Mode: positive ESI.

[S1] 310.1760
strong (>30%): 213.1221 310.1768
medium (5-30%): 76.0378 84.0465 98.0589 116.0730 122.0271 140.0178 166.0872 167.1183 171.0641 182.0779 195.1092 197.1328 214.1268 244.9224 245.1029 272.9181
Ion formula probably C15H24N3O4+. A better scan would help confirm this. Eluted at 0.6 min.

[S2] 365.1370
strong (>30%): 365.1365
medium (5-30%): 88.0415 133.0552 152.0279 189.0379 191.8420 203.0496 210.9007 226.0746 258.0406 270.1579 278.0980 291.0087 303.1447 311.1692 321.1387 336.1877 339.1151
Composition C20H22NaO5+; not identified further. Another ion of the same compound would help confirm this. Eluted at 0.6 min.

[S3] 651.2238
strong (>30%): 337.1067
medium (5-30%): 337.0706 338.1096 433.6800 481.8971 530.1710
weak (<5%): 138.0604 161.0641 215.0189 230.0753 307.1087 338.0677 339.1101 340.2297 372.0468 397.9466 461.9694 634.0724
Ion formula probably C36H36NaO10+. Another ion of the same compound would help confirm this. Eluted at 0.6 min.
Assigned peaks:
  307.1087: C21H16NaO+

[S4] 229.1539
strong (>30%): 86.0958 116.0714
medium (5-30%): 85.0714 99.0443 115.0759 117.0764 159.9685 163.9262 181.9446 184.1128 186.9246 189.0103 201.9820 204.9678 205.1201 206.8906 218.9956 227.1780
Ion C11H21N2O3+, likely [M+H]+ of C11H20N2O3; structure open. Class: Carboxylic acids and derivatives. A better scan would help confirm this. Eluted at 0.8 min.
Assigned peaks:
  86.0958: C5H12N+ (loss of C6H9NO3)
  99.0443: C5H7O2+ (loss of C6H14N2O)
  115.0759: C6H11O2+ (loss of C5H10N2O)
  116.0714: C5H10NO2+ (loss of C6H11NO)
Chance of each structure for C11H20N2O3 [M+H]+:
  H-Ile-Pro-OH, CCC(C)C(N)C(=O)N1CCCC1C(=O)O 0.09
  Leucylproline, CC(C)CC(N)C(=O)N1CCCC1C(=O)O 0.07
  none of these 0.84

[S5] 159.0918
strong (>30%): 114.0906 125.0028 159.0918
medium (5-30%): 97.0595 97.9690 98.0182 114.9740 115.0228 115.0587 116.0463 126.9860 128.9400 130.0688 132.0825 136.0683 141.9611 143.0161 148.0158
Composition C10H11N2+; not identified further. A better scan would help confirm this. Much of the strong signal is not assigned to this ion. Eluted at 0.9 min.

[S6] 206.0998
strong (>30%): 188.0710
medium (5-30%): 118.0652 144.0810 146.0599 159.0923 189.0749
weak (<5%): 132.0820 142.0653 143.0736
Ion formula probably C15H12N+. Possibly formed in the source. Much of the strong signal is not assigned to this ion. Eluted at 1.0 min.

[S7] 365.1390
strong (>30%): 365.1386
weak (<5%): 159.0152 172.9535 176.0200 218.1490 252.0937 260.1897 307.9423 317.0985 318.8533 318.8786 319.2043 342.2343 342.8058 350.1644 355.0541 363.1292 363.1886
Ion formula probably C20H22NaO5+. Another ion of the same compound would help confirm this. Eluted at 1.3 min.

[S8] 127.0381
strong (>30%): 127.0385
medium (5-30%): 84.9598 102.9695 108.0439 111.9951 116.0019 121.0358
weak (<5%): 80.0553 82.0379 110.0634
Ion formula probably C6H7O3+. A better scan would help confirm this. Eluted at 1.3 min.

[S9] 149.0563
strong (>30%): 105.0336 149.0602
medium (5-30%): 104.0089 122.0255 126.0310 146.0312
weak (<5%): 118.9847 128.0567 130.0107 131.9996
Ion formula probably C7H10NaO2+. A better scan would help confirm this. Eluted at 1.3 min.

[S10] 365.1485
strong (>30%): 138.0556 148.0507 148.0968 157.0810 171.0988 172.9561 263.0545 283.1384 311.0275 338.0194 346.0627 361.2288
Ion formula probably C19H22N2NaO4+. Another ion of the same compound would help confirm this. Eluted at 1.4 min.

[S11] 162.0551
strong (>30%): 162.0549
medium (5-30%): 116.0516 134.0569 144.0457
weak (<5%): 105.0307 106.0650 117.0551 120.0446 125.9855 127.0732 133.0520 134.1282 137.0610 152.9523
Composition C9H8NO2+; not identified further. Possibly formed in the source. Eluted at 1.5 min.

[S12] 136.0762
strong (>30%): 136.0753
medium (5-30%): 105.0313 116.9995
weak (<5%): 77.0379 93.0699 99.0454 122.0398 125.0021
Ion formula probably C8H10NO+. Eluted at 1.7 min.

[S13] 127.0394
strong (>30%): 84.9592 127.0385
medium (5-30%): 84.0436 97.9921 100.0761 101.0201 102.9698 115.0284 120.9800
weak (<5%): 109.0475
Ion formula probably C6H7O3+. A better scan would help confirm this. Eluted at 1.8 min.

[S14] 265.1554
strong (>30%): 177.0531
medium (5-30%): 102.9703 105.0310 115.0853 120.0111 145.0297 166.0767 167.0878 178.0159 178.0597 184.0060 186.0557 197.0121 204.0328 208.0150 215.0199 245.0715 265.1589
Ion formula probably C14H21N2O3+. Eluted at 1.8 min.

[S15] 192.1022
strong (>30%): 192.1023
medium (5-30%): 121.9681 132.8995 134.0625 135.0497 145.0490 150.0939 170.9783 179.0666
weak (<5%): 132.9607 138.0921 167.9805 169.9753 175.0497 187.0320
Composition C11H14NO2+; not identified further. A better scan would help confirm this. Eluted at 2.0 min.

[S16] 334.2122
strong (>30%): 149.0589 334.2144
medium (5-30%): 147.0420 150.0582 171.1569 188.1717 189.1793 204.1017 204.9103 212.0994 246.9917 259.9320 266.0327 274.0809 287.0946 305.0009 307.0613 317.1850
Ion C18H28N3O3+, likely [M+H]+ of C18H27N3O3; structure open. A better scan would help confirm this. Eluted at 2.1 min.
Assigned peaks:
  204.1017: C12H14NO2+ (loss of C6H14N2O)
  317.1850: C18H25N2O3+ (loss of NH3)
  334.2144: C18H28N3O3+ (precursor)

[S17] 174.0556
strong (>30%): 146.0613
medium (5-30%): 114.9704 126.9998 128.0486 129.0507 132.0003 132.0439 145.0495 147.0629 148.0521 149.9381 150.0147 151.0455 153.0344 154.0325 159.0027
Composition C10H8NO2+; not identified further. A better scan would help confirm this. Eluted at 2.1 min.
Assigned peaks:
  128.0486: C9H6N+ (loss of CH2O2)
  132.0439: C8H6NO+ (loss of C2H2O)
  146.0613: C9H8NO+ (loss of CO)
Chance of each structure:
  (2-oxo-2,3-dihydro-1H-indol-3-yl)acetic acid, O=C(O)CC1C(O)=Nc2ccccc21 as [M+H-H2O]+ 0.08
  N-Phenylmaleimide, O=C1C=CC(=O)N1c1ccccc1 as [M+H]+ 0.03
  none of these 0.89

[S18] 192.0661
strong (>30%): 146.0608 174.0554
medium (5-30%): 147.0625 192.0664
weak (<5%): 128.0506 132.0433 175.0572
Likely (2-oxo-2,3-dihydro-1H-indol-3-yl)acetic acid, O=C(O)CC1C(O)=Nc2ccccc21 (C10H9NO3, [M+H]+). Class: Indoles and derivatives. Eluted at 2.1 min.
Assigned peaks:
  128.0506: C9H6N+ (loss of CH2O2 + H2O)
  146.0608: C9H8NO+ (loss of CH2O2)
  174.0554: C10H8NO2+ (loss of H2O)
  192.0664: C10H10NO3+ (precursor)
Chance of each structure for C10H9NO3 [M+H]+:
  (2-oxo-2,3-dihydro-1H-indol-3-yl)acetic acid, O=C(O)CC1C(O)=Nc2ccccc21 0.78
  4-hydroxy-1,2-dihydroquinoline-2-carboxylic acid, O=C(O)C1C=C(O)c2ccccc2N1 0.03
  none of these 0.19

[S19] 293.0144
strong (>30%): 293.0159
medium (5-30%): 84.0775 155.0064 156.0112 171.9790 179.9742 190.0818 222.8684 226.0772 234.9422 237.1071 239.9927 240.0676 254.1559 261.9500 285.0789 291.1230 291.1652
Ion formula probably C9H10N4NaO2S2+. A better scan would help confirm this. Eluted at 2.2 min.

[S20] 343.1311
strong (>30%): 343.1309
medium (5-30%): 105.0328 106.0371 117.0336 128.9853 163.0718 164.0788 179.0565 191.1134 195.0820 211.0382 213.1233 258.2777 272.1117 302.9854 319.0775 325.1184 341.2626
Ion formula probably C18H19N2O5+. A better scan would help confirm this. Eluted at 2.2 min.

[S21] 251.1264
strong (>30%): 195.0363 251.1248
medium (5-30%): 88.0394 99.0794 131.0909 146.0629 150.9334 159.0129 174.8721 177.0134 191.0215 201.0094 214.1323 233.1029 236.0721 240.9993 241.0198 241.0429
Ion formula probably C12H20NaO4+. A better scan would help confirm this. Eluted at 2.3 min.

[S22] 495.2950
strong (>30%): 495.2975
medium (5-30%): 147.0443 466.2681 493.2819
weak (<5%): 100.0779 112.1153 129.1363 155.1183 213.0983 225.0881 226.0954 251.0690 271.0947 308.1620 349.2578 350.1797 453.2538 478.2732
Composition C28H39N4O4+; not identified further. A better scan would help confirm this. Eluted at 2.3 min.

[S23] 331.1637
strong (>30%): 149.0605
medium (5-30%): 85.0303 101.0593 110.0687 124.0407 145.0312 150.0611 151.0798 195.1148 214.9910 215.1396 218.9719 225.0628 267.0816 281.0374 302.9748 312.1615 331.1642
Ion C18H23N2O4+, likely [M+H]+ of C18H22N2O4; structure open. A better scan would help confirm this. Eluted at 2.3 min.
Assigned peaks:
  85.0303: C4H5O2+
  101.0593: C5H9O2+
  124.0407: C6H6NO2+
  145.0312: C9H5O2+ (loss of C9H18N2O2)
  149.0605: C9H9O2+ (loss of C9H14N2O2)
  195.1148: C10H15N2O2+ (loss of C8H8O2)
  215.1396: C10H19N2O3+ (loss of C8H4O)
  331.1642: C18H23N2O4+ (precursor)

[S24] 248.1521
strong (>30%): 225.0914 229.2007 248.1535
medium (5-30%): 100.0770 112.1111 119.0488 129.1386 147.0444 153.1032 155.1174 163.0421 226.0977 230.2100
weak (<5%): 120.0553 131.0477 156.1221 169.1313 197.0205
Ion formula probably C11H22NO5+. A better scan would help confirm this. Much of the strong signal is not assigned to this ion. Eluted at 2.3 min.

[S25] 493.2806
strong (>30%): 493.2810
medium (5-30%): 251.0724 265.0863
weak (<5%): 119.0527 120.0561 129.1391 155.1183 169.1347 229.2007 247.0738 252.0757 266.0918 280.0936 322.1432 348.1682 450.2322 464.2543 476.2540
Tentatively O=C1CC2NCCCNCCCCN(CCCN1)C(=O)C1c3c(cccc32)OC1c1ccc(O)cc1 or a related isomer (C28H36N4O4, [M+H]+). Eluted at 2.4 min.
Assigned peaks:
  120.0561: C6H6N3+
  129.1391: C7H17N2+
  155.1183: C8H15N2O+
  169.1347: C9H17N2O+
  247.0738: C12H11N2O4+
  251.0724: C16H11O3+
  265.0863: C17H13O3+
  322.1432: C20H20NO3+ (loss of C8H17N3O)
  464.2543: C27H34N3O4+ (loss of CH3N)
  476.2540: C28H34N3O4+ (loss of NH3)
  493.2810: C28H37N4O4+ (precursor)
Chance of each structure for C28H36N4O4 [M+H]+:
  O=C1C2c3cc(ccc3OC2c2ccc(O)cc2)C2CC(O)=NCCCN1CCCCNCCCN2 0.27
  O=C1CC2NCCCNCCCCN(CCCN1)C(=O)C=Cc1ccc(O)c(c1)Oc1ccc2cc1 0.15
  O=C1CC2NCCCNCCCCN(CCCN1)C(=O)C1c3c(cccc32)OC1c1ccc(O)cc1 0.14
  none of these 0.44

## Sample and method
Organism: Homo sapiens
Acquired on: impact
Preparation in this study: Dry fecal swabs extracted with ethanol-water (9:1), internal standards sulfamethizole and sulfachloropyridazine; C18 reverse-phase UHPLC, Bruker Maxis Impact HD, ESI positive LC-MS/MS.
Clinical group: healthy
Material: feces
Extract: ethanol-water (9:1)
Method: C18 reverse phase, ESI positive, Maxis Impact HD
Time: day 0
Title: Malawi Legume Study
Keywords: Stool, metabolomics
